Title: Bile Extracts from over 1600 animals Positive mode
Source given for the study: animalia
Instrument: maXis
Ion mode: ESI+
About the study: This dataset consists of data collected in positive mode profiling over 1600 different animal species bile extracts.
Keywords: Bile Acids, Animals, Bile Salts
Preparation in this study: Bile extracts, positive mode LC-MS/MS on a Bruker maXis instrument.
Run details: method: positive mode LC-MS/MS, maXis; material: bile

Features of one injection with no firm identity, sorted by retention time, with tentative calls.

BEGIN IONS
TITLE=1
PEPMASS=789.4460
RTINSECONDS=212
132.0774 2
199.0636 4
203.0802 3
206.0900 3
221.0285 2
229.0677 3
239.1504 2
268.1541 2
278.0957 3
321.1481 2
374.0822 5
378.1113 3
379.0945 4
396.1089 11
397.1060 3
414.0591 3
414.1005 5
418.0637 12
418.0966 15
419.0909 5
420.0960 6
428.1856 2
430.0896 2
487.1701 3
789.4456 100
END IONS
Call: Tentative composition C34H70NaO18+. Another ion of the same compound would help confirm this.

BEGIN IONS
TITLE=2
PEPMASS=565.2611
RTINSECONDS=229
121.0676 7
145.1026 9
155.0885 5
159.1005 17 C8H15O3+
213.1450 5 C10H22NaO3+
239.0608 13
251.1866 11 C12H27O5+
285.1933 5
295.2157 6
377.2800 6
387.2202 10 C16H35O10+
389.1425 9
389.2300 100 C21H34NaO5+
390.2375 20
391.2033 6
392.1179 6
392.2228 6
393.2866 8
395.2917 12
407.1903 6
407.2250 9
411.2810 7
413.2916 16 C23H41O6+
414.2976 8
429.3026 15
431.3191 11
432.2973 5
565.2578 29 C27H42NaO11+ (precursor)
END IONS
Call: Tentative composition C27H42NaO11+. Estimated probability 0.57.

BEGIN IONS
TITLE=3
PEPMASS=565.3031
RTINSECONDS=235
159.1145 33
185.1251 17
211.1472 33 C16H19+
227.1759 18
229.1622 20 C13H25OS+
251.1794 37 C19H23+
253.1924 33 C19H25+
255.2116 40
267.1751 19
269.1895 31 C19H25O+
271.2068 24
283.2424 26
287.1951 17
295.2076 21
375.2625 21
377.2753 26
387.2127 20
393.2771 20
395.2971 57
411.2780 36 C20H43O6S+
412.2873 29
413.3015 100
414.3002 25
429.3011 77 C24H45O4S+
430.3013 40
431.3173 55 C24H47O4S+
447.3129 44 C24H47O5S+
449.2996 18
END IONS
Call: Tentative composition C27H49O10S+. Another ion of the same compound would help confirm this. Estimated probability 0.75.

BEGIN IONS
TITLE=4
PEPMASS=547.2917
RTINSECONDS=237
147.1161 11 C11H15+
159.1023 34 C8H15O3+
169.1008 10 C13H13+
197.1367 12 C12H21S+
201.1706 11
209.1337 12
211.1459 18 C16H19+
213.1602 10
214.1700 11
239.0580 18 C8H15O6S+
251.1766 24 C19H23+
252.1870 11
253.1899 10
269.1902 21 C19H25O+
279.2089 19 C21H27+
281.2277 12
305.2268 15 C20H33S+
359.2693 18
395.2932 48
396.2951 11
411.2908 17
413.2406 11
413.3042 100 C24H45O3S+
414.3052 33
429.3015 12 C24H45O4S+
431.3133 53
432.2918 12
449.3244 21 C27H45O5+ (H2O4S lost)
END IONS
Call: Ion C27H47O9S+, likely [M+H]+ of C27H46O9S; structure open. Estimated probability 0.82.

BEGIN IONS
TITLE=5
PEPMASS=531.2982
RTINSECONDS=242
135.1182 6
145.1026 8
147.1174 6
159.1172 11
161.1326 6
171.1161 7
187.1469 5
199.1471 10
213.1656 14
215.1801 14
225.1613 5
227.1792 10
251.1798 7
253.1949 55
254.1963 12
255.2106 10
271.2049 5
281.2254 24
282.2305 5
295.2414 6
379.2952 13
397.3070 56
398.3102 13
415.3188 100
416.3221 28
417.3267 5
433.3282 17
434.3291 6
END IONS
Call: The ion is C27H47O8S+. Some main peaks are unassigned, so the spectrum may be mixed.

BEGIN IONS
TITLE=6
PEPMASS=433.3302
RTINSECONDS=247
131.0837 18
145.1012 52 C11H13+
147.1167 22 C11H15+
159.1183 31
161.1337 21 C12H17+
171.1178 29 C13H15+
173.1318 27 C13H17+
175.1506 20
185.1337 39 C14H17+
187.1484 47 C14H19+
199.1474 57 C15H19+
201.1667 28
213.1663 48
215.1806 46 C16H23+
225.1612 22 C17H21+
227.1787 24 C17H23+
239.1768 19
241.1933 24 C18H25+
253.1965 100
255.2148 29
281.2243 59
282.2211 30
295.2456 19
297.2540 22
379.3009 21 C27H39O+ (3 H2O lost)
397.3095 63 C27H41O2+ (2 H2O lost)
398.3113 23
415.3098 37
END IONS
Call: The ion is C27H45O4+. Likely class: Steroids and steroid derivatives. A better scan would help confirm this. Estimated probability 0.98.

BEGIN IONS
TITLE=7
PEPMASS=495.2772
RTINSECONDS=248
119.0860 13 C9H11+
133.1031 13 C7H17S+
145.1007 16 C11H13+
147.1198 13 C8H19S+
159.1187 25 C9H19S+
161.1332 20 C12H17+
171.1173 14 C13H15+
173.1324 21 C13H17+
185.1337 16
187.1480 24 C14H19+
197.1323 13 C15H17+
199.1486 29 C15H19+
201.1636 19 C15H21+
213.1625 43 C16H21+
215.1758 23
225.1627 16 C17H21+
227.1796 30 C17H23+
253.1946 100 C19H25+
254.1978 18
255.2104 38 C19H27+
281.2269 64
282.2298 18
295.2404 15 C22H31+
379.2986 18 C24H43OS+
397.3094 85 C27H41O2+ (H2O4S lost)
398.3122 22
415.3202 81 C27H43O3+ (SO3 lost)
416.3228 27
END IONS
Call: Ion C27H43O6S+, likely [M+H-2H2O]+ of C27H46O8S; structure open. Likely class: Steroids and steroid derivatives. Estimated probability 0.80.
Structure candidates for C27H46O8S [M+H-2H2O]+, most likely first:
  CC(CCC1OCC1COS(=O)(=O)O)C1CCC2C3C(O)CC4CC(O)CCC4(C)C3CC(O)C12C (in silico) (8%)
  CC(COS(=O)(=O)O)C(=O)CCC(C)C1CCC2C3C(O)CC4CC(O)CCC4(C)C3CC(O)C12C (in silico) (3%)
  other (89%)

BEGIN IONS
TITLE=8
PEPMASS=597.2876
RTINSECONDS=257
421.2543 100 C20H41N2O3S2+
422.2587 24
423.2636 3
597.2905 11 C26H49N2O9S2+ (precursor)
END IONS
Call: Likely taurodeoxycholic acid 3-sulfate, CC(CCC(=O)NCCS(=O)(=O)O)C1CCC2C3CCC4CC(OS(=O)(=O)O)CCC4(C)C3CC(O)C12C or a close isomer (C26H45NO9S2, [M+NH4]+). Likely class: Steroids and steroid derivatives. Another ion of the same compound would help confirm this. Estimated probability 0.85.

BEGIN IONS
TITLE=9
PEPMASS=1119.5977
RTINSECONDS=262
397.3090 13
415.3167 58
416.3210 18
433.3313 63
434.3324 18
451.3444 17
452.3531 8
455.3158 7
469.3476 15
470.3572 12
473.3243 71
474.3273 21
491.3339 100
492.3393 31
495.2765 6
513.2926 9
531.2977 7
549.3045 8
566.3359 7
571.2902 48
572.3007 20
573.2949 9
937.6946 7
959.6833 9
1017.6489 6
1039.6394 18 C54H96NaO15S+ (SO3 lost)
1040.6462 13
1055.6095 7
END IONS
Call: Tentative composition C54H96NaO18S2+. Likely class: Steroids and steroid derivatives. Estimated probability 0.74.

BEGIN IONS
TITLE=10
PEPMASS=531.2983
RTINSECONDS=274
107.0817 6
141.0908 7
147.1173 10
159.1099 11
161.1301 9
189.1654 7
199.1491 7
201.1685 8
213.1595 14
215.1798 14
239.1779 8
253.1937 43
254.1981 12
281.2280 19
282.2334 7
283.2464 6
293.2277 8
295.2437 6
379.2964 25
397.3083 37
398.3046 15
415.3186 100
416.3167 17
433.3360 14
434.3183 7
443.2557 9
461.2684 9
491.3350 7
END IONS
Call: The ion is C27H47O8S+. A better scan would help confirm this. Some main peaks are unassigned, so the spectrum may be mixed.

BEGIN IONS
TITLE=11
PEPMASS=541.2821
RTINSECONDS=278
107.0828 4
119.0840 4
159.1185 3
161.0896 3
165.0934 4
187.0909 4
211.1523 4
212.1578 5
225.1638 3
253.1966 14
415.3062 4
440.3237 4
443.2353 4
443.3108 38 C26H44NaO4+ (H2O4S lost)
444.3076 7
445.2961 4
459.1927 4
461.1185 4
461.1833 4
461.3238 100 C26H46NaO5+ (SO3 lost)
462.3278 32
463.2911 6
463.3383 5
488.2647 5
491.3282 4
538.2631 8
539.2660 5
539.3156 5
END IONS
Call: Ion C26H46NaO8S+, likely [M+Na]+ of C26H46O8S; structure open. Likely class: Steroids and steroid derivatives. Estimated probability 0.80.
Structure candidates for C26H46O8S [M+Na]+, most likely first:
  CC(CCC(CCO)OS(=O)(=O)O)C1CCC2C3C(O)CC4CC(O)CCC4(C)C3CC(O)C12C (20%)
  other (80%)

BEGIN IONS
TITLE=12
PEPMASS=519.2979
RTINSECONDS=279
95.0855 8 C7H11+
105.0672 13
107.0896 10
121.1042 10
135.1190 12
147.1154 15 C11H15+
148.0022 47
157.1005 14 C12H13+
159.1194 8 C9H19S+
175.1500 19 C10H23S+
189.1639 10 C14H21+
201.1669 13 C12H25S+
205.1584 10 C14H21O+
213.1693 16
215.1787 13 C16H23+
227.1809 9
241.1981 12 C15H29S+
253.1920 37
254.2031 12
255.2160 15 C16H31S+
257.1813 8
282.2255 8
295.2259 8 C18H31O3+
367.2993 41 C23H43OS+
368.2874 11
385.3112 100 C23H45O2S+
386.3162 37
486.2663 31
END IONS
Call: Tentatively CC(CCC(CCO)OS(=O)(=O)O)C1CCC2C3C(O)CC4CC(O)CCC4(C)C3CC(O)C12C or a related isomer (C26H46O8S, [M+H]+). Likely class: Steroids and steroid derivatives. Estimated probability 0.56.
Structure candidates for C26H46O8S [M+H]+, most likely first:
  CC(CCC(CCO)OS(=O)(=O)O)C1CCC2C3C(O)CC4CC(O)CCC4(C)C3CC(O)C12C (45%)
  CC(CCC(O)C(C)OS(=O)(=O)O)C1CCC2C3C(O)CC4CC(O)CCC4(C)C3CC(O)C12C (in silico) (3%)
  other (52%)

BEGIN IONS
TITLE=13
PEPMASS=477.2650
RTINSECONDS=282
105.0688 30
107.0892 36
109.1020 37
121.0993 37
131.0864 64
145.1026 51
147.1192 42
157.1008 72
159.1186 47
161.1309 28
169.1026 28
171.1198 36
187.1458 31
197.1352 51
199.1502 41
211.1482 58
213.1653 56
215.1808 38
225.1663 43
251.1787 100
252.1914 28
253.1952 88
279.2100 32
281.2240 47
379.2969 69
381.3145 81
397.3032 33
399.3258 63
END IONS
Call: Small ions: 109.1020 C8H13+. Candidate ion formulas, none certain: C27H41O5S+ (82% of fragment height).

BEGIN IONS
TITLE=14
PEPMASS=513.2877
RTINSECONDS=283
131.0853 10 C10H11+
135.1185 11
145.1012 13 C11H13+
147.1181 10 C11H15+
149.1348 12
157.1001 13 C12H13+
159.1190 16 C9H19S+
161.1343 11 C9H21S+
171.1169 10 C13H15+
175.1483 10 C13H19+
199.1502 10 C12H23S+
201.1645 16 C15H21+
213.1653 21
215.1799 15 C16H23+
225.1653 12
227.1771 16 C17H23+
251.1795 14 C19H23+
253.1953 48 C19H25+
255.2089 16 C19H27+
271.2061 11
281.2258 24 C21H29+
379.2981 16
381.3146 69 C24H45OS+
382.3167 18
397.3103 21 C24H45O2S+
399.3224 100
400.3282 25
417.3351 12 C27H45O3+ (O4S lost)
END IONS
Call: Tentative composition C27H45O7S+. Likely class: Steroids and steroid derivatives. Estimated probability 0.81.

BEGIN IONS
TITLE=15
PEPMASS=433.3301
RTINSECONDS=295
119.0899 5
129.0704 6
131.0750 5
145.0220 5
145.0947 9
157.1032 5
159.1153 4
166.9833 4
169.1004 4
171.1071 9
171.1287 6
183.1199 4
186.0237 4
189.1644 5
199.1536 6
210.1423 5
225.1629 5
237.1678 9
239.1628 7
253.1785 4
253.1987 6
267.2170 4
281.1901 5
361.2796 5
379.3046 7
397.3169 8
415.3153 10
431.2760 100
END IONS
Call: Tentative composition C27H45O4+. Some main peaks are unassigned, so the spectrum may be mixed.

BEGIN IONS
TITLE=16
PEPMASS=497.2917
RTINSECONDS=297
109.1030 12
127.1125 20 C8H15O+
145.1010 21 C11H13+
147.1160 10 C11H15+
159.1176 19 C12H15+
171.1149 11 C13H15+
183.1153 9 C14H15+
185.1285 9
197.1352 8 C12H21S+
199.1509 19 C12H23S+
201.1631 13 C15H21+
211.1473 9 C16H19+
213.1649 20
215.1806 13
227.1804 26
241.1976 13 C15H29S+
253.1969 21
254.1998 13
255.2108 13 C19H27+
281.2239 9 C21H29+
295.2438 23
363.3081 32
364.3082 10
381.3129 100
382.3157 32
399.3265 48 C27H43O2+ (H2O4S lost)
400.3221 13
417.3382 11 C27H45O3+ (SO3 lost)
END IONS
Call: The ion is C27H45O6S+. Likely class: Steroids and steroid derivatives. Estimated probability 1.00.

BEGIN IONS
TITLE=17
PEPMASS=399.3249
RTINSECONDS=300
119.0852 20 C9H11+
133.1002 19 C10H13+
145.1016 41 C11H13+
157.1035 26
159.1183 43
173.1352 29
183.1168 26 C14H15+
185.1318 32 C14H17+
189.1674 21
197.1338 30 C15H17+
199.1467 41 C15H19+
211.1518 21
213.1626 42 C16H21+
215.1768 24
227.1832 25
239.1781 21 C18H23+
241.2047 29
251.1694 20
252.1880 42
253.1975 52
255.1753 23 C18H23O+
255.2096 19 C19H27+
271.1986 34
363.2979 27
381.2566 21
381.3170 100 C27H41O+ (H2O lost)
382.3048 23
399.3257 20 C27H43O2+ (precursor)
END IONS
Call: Tentative composition C27H43O2+. Possibly formed in the source. Estimated probability 0.85.

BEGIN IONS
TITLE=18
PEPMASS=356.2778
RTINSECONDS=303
96.9985 5
107.0855 7 C8H11+
109.1003 5 C8H13+
111.0728 5
111.1094 5
121.0995 6 C9H13+
134.1090 5
136.1156 5
144.1055 10
147.1214 5
162.1109 6 C7H16NO3+
177.1603 6
181.9818 5
184.1263 5
185.1351 4
195.1749 100 C13H23O+
196.1782 16
198.0569 5
201.0443 4
213.1304 6
213.1856 76 C13H25O2+
214.1891 18
222.9899 5
239.1786 5 C18H23+
297.2018 41
298.1971 7
299.2093 6
356.2772 22 C20H38NO4+ (precursor)
END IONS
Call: Tentative composition C20H38NO4+. A better scan would help confirm this. Estimated probability 0.78.

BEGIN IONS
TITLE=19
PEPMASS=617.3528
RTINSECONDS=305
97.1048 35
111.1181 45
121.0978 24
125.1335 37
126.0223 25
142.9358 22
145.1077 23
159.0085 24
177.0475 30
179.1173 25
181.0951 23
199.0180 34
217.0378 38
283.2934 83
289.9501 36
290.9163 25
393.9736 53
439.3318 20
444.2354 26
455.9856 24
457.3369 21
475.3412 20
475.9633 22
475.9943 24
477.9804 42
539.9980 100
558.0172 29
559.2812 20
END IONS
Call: Tentative composition C32H54KN2O7+. Another ion of the same compound would help confirm this. Some main peaks are unassigned, so the spectrum may be mixed.
